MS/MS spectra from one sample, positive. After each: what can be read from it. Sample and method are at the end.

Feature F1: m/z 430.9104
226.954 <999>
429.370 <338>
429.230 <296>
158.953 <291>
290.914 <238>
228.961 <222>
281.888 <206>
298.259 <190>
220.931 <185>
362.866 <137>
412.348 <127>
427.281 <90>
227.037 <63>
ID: Reads as inorganic or metal-containing ion. Estimated probability 0.65. Retention 606 s.

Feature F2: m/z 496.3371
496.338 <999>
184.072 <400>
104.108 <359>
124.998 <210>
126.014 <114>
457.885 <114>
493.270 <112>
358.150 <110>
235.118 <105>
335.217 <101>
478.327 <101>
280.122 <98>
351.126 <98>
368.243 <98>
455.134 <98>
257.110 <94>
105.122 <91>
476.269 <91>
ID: Tentative composition C24H51NO7P+. Retention 373 s.

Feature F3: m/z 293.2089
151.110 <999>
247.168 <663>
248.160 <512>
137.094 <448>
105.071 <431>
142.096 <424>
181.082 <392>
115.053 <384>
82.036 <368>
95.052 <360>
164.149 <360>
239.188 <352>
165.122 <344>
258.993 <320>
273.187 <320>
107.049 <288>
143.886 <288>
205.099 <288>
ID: Tentative composition C18H29O3+. This scan alone may not settle the call. Some main peaks are unassigned, so the spectrum may be mixed. Retention 362 s.

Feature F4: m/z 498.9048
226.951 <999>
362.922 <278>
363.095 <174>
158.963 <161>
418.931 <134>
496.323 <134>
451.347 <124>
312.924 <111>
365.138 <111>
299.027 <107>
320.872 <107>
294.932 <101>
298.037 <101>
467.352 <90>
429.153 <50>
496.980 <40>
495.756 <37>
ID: Reads as inorganic or metal-containing ion. This scan alone may not settle the call. Estimated probability 0.65. Retention 579 s.

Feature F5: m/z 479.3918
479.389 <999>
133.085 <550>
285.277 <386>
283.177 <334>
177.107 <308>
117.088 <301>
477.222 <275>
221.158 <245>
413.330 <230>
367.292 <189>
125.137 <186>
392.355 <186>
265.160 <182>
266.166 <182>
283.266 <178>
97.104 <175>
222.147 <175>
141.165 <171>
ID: Tentative composition C26H55O7+. Some main peaks are unassigned, so the spectrum may be mixed. Retention 464 s.

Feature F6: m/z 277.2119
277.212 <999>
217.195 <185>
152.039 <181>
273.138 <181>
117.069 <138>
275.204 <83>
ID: Tentative composition C16H30NaO2+. Another ion of the same compound would help confirm this. Retention 453 s.

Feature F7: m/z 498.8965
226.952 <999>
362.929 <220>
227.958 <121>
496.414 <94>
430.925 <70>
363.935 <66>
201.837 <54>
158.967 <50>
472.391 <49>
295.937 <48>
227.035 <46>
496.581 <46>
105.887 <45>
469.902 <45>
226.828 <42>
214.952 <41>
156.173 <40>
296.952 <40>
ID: Reads as inorganic or metal-containing ion. Estimated probability 0.65. Retention 595 s.

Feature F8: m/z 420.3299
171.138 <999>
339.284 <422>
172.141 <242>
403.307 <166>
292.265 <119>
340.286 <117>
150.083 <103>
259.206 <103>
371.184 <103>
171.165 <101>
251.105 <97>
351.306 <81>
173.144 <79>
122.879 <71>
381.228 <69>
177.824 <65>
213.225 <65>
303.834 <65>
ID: [M+NH4]+ of C22H42O6; a weak lead is Triethylene glycol bis(2-ethylhexanoate), CCCCC(CC)C(=O)OCCOCCOCCOC(=O)C(CC)CCCC or something close to it. Estimated probability 0.60. Retention 468 s.
Ranked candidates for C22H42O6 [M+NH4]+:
  Triethylene glycol bis(2-ethylhexanoate), CCCCC(CC)C(=O)OCCOCCOCCOC(=O)C(CC)CCCC: 43%
  not listed: 57%
Peak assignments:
  171.138 C10H19O2+
  292.265 C19H34NO+ (C3H12O5 lost)
  403.307 C22H43O6+ (NH3 lost)

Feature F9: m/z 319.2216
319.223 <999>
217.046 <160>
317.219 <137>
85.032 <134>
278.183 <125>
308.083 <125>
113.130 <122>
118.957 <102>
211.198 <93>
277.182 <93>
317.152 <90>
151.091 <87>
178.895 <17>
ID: Tentative composition C18H32NaO3+. Another ion of the same compound would help confirm this. Retention 409 s.

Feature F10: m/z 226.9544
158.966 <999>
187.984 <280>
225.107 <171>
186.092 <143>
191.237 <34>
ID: Reads as inorganic or metal-containing ion. Estimated probability 0.65. Retention 586 s.

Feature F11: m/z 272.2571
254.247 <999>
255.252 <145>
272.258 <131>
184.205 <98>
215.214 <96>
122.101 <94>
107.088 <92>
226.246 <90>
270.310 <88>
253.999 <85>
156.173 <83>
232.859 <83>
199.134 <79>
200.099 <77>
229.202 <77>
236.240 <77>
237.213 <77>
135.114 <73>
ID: Tentative composition C16H34NO2+. Estimated probability 0.77. Retention 315 s.
Peak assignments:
  184.205 C12H26N+ (C4H8O2 lost)
  236.240 C16H30N+ (2 H2O lost)
  254.247 C16H32NO+ (H2O lost)
  272.258 C16H34NO2+ (precursor)

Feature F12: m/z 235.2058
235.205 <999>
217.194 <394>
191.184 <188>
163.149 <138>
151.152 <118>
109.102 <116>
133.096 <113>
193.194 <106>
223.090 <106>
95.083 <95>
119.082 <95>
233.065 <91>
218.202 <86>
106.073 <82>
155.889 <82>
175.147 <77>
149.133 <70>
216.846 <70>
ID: Tentative composition C16H27O+. Retention 439 s.

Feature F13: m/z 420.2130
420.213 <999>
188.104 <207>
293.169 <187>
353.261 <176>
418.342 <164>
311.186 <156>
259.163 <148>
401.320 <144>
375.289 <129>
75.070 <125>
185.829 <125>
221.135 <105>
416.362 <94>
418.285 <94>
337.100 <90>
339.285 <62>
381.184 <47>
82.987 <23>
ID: Tentative composition C24H31NNaO4+. Another ion of the same compound would help confirm this. Retention 450 s.

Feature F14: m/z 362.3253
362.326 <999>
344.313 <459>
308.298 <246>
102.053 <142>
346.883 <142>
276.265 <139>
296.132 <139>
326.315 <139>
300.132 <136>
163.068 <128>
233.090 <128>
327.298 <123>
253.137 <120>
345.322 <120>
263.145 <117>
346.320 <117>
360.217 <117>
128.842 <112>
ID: Tentative composition C20H44NO4+. Another ion of the same compound would help confirm this. Retention 342 s.

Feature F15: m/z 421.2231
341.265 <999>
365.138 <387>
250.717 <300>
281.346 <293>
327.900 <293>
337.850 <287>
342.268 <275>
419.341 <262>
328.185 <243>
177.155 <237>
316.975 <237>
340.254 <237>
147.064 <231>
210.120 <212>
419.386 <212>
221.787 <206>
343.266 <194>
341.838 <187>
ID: Tentative composition C18H38NaO7S+. Some main peaks are unassigned, so the spectrum may be mixed. Retention 394 s.

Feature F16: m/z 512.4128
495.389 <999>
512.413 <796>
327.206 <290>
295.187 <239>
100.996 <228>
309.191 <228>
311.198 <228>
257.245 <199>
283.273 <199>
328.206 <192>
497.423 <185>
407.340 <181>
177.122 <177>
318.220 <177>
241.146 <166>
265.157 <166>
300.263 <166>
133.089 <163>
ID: The ion is C26H58NO8+. This scan alone may not settle the call. Some main peaks are unassigned, so the spectrum may be mixed. Retention 424 s.

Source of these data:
Sample origin: Homo sapiens
MS platform: maXis
Preparation in this study: Moist swabs (50% ethanol), extracted in ethanol-water (1:1); reverse-phase C18 LC, ESI positive, Bruker maXis Impact MS/MS.
Method: electrospray ionization (positive), C18 reverse phase, maXis Impact
Extract: ethanol-water (1:1)
Material: skin swab
Clinical group: healthy
Data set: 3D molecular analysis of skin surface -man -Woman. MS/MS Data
